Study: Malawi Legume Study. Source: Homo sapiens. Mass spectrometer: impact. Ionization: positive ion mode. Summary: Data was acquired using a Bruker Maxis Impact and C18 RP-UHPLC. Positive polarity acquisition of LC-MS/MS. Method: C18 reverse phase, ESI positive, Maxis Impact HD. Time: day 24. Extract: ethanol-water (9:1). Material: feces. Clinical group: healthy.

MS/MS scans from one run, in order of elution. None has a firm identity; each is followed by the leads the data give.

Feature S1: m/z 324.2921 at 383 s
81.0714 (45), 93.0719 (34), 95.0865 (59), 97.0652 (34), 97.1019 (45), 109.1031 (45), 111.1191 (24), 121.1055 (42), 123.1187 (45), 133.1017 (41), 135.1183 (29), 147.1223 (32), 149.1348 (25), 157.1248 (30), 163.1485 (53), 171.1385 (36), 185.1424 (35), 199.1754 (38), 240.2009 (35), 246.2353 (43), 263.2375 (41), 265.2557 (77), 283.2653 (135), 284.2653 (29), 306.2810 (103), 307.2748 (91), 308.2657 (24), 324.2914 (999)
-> The ion is C20H38NO2+. This scan alone may not settle the call.
Fragment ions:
  81.0714 C6H9+
  93.0719 C7H9+
  95.0865 C7H11+
  97.0652 C6H9O+
  97.1019 C7H13+
  109.1031 C8H13+
  111.1191 C8H15+
  123.1187 C9H15+
  133.1017 C10H13+
  135.1183 C10H15+
  149.1348 C11H17+
  157.1248 C9H17O2+
  163.1485 C12H19+
  171.1385 C10H19O2+
  263.2375 C18H31O+ loss of C2H7NO
  265.2557 C18H33O+ loss of C2H5NO
  283.2653 C18H35O2+ loss of C2H3N
  306.2810 C20H36NO+ loss of H2O
  324.2914 C20H38NO2+ (precursor)

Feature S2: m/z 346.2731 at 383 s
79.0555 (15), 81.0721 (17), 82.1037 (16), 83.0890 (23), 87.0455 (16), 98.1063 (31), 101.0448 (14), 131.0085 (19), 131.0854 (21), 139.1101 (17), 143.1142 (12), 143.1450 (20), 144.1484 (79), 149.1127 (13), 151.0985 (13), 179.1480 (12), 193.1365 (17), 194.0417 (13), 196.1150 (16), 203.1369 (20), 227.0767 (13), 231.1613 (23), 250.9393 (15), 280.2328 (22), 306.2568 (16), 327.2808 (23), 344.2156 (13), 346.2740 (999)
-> Tentative composition C22H36NO2+. This scan alone may not settle the call.

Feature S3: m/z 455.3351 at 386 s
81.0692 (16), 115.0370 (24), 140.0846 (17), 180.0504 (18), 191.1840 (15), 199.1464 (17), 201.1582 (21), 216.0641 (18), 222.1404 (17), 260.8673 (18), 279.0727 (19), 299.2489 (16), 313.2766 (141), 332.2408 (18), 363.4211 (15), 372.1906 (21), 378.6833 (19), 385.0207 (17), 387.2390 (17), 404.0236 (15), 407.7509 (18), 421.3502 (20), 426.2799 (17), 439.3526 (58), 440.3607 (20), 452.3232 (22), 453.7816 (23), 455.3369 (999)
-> Tentative composition C24H48NaO6+. This scan alone may not settle the call.

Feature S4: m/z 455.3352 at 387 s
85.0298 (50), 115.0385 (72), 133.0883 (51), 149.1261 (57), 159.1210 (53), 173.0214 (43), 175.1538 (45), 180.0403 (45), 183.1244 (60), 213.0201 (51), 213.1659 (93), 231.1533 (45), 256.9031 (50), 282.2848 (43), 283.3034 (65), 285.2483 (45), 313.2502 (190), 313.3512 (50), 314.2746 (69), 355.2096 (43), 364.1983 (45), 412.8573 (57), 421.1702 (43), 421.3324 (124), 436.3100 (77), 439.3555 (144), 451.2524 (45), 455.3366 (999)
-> Tentative composition C24H48NaO6+. This scan alone may not settle the call.

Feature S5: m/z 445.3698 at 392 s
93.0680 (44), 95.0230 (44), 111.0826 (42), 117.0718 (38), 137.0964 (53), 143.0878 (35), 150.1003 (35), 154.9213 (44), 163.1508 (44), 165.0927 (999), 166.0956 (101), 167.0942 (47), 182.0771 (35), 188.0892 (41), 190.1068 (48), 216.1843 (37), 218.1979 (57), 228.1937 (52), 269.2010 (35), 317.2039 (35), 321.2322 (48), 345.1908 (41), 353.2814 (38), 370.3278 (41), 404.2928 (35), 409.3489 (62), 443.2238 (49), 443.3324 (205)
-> Tentative composition C29H49O3+.
Fragment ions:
  111.0826 C7H11O+
  137.0964 C9H13O+
  163.1508 C12H19+
  165.0927 C10H13O2+
  409.3489 C29H45O+ loss of 2 H2O

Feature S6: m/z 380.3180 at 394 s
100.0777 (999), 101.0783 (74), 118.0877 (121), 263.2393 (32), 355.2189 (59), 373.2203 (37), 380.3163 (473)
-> The ion is C23H42NO3+. This scan alone may not settle the call.
Fragment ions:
  100.0777 C5H10NO+
  118.0877 C5H12NO2+
  380.3163 C23H42NO3+ (precursor)

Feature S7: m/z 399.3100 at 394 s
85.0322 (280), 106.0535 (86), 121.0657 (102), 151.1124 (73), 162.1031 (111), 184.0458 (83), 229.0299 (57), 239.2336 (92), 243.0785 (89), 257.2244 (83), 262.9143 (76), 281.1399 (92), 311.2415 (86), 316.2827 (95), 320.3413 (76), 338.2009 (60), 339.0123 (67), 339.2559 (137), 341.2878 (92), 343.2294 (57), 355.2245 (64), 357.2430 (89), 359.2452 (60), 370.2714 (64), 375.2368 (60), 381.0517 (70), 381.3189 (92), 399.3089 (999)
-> The ion is C21H44NaO5+. This ion alone may not settle the call.

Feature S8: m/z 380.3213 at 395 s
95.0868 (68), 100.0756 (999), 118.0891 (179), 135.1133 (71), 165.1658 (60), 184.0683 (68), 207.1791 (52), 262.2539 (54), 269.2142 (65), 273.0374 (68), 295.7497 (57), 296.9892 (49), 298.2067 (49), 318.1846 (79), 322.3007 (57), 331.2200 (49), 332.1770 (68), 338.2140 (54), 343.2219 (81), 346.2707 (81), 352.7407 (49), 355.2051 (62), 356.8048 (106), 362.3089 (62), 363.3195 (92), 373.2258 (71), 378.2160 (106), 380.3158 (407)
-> The ion is C23H42NO3+. This scan alone may not settle the call.
Fragment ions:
  95.0868 C7H11+
  100.0756 C5H10NO+
  165.1658 C12H21+
  262.2539 C18H32N+
  269.2142 C16H29O3+
  362.3089 C23H40NO2+ loss of H2O
  380.3158 C23H42NO3+ (precursor)

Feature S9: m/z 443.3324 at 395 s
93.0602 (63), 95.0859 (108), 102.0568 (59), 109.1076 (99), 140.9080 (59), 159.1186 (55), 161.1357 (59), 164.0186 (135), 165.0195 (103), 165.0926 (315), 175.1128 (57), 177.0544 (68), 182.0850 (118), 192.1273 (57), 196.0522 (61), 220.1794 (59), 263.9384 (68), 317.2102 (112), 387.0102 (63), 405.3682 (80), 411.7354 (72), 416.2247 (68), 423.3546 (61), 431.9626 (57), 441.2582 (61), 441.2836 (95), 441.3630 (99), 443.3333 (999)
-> Tentative composition C23H48NaO6+. This ion alone may not settle the call.

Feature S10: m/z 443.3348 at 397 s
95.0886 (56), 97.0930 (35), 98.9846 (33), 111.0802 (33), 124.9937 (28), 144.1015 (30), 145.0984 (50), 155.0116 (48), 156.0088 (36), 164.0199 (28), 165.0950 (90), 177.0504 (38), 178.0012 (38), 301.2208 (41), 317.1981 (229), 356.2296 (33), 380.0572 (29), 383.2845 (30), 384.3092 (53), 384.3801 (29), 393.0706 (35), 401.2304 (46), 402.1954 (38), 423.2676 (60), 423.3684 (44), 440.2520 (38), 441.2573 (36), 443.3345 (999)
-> The ion is C23H48NaO6+. This ion alone may not settle the call.

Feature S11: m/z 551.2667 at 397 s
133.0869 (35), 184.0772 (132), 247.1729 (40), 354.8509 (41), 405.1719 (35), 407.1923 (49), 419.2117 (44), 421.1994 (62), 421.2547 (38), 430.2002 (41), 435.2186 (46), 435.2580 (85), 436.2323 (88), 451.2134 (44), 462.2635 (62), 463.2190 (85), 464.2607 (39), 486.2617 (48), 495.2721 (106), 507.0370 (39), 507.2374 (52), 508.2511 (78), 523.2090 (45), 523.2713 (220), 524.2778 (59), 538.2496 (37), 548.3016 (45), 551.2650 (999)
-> Precursor loses CO to 523.2713.

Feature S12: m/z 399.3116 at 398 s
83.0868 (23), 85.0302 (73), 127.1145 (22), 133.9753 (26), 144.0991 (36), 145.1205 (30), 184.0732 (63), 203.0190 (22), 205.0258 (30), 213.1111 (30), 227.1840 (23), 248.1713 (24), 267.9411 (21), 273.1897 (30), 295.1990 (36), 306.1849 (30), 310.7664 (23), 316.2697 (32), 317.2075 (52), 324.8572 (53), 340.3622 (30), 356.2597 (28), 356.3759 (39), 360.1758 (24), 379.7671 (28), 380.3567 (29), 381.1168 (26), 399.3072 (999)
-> Low-mass fragments fit 85.0302 C4H5O2+, 83.0868 C6H11+.

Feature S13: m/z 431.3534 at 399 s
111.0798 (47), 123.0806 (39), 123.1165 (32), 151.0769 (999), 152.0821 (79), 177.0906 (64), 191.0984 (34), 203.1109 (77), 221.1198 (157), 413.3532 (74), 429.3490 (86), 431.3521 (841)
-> Tentative composition C28H47O3+.
Fragment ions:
  111.0798 C7H11O+
  151.0769 C9H11O2+
  177.0906 C11H13O2+
  221.1198 C13H17O3+

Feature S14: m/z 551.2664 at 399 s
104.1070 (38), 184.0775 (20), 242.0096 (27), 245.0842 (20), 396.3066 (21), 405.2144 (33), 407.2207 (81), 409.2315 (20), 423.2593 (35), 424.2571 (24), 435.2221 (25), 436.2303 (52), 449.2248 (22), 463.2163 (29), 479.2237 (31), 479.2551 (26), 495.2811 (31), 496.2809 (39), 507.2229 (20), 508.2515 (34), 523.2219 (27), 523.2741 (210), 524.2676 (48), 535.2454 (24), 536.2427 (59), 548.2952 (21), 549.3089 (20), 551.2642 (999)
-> Precursor loses CO to 523.2741. Low-mass fragments fit 104.1070 C5H14NO+. Commonly read as 104.1070 (choline), though other structures fit.

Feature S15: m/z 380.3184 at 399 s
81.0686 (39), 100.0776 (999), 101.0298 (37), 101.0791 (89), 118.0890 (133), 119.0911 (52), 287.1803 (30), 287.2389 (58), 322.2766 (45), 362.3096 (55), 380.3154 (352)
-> Tentative composition C23H42NO3+. This scan alone may not settle the call.
Fragment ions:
  100.0776 C5H10NO+
  287.2389 C20H31O+ loss of C3H11NO2
  322.2766 C20H36NO2+ loss of C3H6O
  362.3096 C23H40NO2+ loss of H2O
  380.3154 C23H42NO3+ (precursor)

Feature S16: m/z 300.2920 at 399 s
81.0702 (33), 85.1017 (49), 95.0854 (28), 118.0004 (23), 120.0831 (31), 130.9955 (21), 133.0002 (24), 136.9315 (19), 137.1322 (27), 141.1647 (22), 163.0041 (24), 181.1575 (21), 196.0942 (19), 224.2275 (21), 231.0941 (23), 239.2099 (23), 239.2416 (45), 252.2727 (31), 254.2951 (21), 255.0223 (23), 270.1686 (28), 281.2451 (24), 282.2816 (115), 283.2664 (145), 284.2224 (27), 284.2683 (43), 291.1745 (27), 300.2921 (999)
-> [M+H]+ of C18H37NO2; a weak lead is Palmitoylethanolamide, CCCCCCCCCCCCCCCC(=O)NCCO or something close to it.

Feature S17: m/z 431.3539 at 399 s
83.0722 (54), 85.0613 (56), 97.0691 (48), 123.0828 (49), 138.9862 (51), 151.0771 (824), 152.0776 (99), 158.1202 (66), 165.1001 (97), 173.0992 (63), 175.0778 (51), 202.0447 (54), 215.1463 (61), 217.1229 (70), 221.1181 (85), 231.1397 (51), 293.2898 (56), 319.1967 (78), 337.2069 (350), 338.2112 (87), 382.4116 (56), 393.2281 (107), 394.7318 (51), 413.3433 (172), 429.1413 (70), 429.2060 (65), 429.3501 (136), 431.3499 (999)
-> Tentative composition C28H47O3+.
Fragment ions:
  123.0828 C8H11O+
  151.0771 C9H11O2+
  175.0778 C11H11O2+
  215.1463 C15H19O+
  217.1229 C14H17O2+
  221.1181 C13H17O3+
  231.1397 C15H19O2+
  413.3433 C28H45O2+ loss of H2O
  431.3499 C28H47O3+ (precursor)

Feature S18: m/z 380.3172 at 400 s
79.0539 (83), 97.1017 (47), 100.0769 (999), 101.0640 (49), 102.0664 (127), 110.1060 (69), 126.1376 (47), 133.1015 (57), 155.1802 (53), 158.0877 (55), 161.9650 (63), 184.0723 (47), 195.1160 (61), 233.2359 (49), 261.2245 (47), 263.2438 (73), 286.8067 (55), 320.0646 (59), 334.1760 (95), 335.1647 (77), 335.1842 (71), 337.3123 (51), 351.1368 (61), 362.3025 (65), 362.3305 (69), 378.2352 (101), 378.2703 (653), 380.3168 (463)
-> Tentative composition C23H42NO3+.
Fragment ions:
  79.0539 C6H7+
  97.1017 C7H13+
  100.0769 C5H10NO+
  133.1015 C10H13+
  155.1802 C11H23+
  195.1160 C15H15+
  261.2245 C18H29O+
  337.3123 C22H41O2+ loss of HNCO
  380.3168 C23H42NO3+ (precursor)

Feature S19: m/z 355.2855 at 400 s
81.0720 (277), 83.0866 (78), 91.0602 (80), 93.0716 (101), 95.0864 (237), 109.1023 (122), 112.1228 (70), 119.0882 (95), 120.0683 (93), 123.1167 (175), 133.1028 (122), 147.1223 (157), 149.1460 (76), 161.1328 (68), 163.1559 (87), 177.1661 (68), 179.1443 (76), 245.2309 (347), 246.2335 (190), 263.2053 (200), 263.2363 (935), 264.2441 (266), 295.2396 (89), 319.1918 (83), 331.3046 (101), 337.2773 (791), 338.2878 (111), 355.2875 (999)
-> A weak lead: MG 18:2, C21H38O4, [M+H]+.
Fragment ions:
  81.0720 C6H9+
  83.0866 C6H11+
  93.0716 C7H9+
  95.0864 C7H11+
  109.1023 C8H13+
  123.1167 C9H15+
  133.1028 C10H13+
  161.1328 C12H17+
  177.1661 C13H21+
  179.1443 C12H19O+
  263.2363 C18H31O+ loss of C3H8O3
  337.2773 C21H37O3+ loss of H2O
  355.2875 C21H39O4+ (precursor)
